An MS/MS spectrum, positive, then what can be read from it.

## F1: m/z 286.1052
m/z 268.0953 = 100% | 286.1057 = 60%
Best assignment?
C16H16NO4+; most likely C16H15NO4 as [M+H]+. No structure assigned. Eluted at 5.2 min.
Fragment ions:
268.0953 C16H14NO3+ loss of H2O
286.1057 precursor
Chance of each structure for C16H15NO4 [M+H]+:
26% Coumarin 343, O=C(O)c1cc2cc3c4c(c2oc1=O)CCCN4CCC3
74% not listed

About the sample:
Mass spectrometer: Q-Exactive
Preparation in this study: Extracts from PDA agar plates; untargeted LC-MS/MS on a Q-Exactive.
Run details: run type: pooled QC
Study: Fusarium - Serratia Interaction
Keywords: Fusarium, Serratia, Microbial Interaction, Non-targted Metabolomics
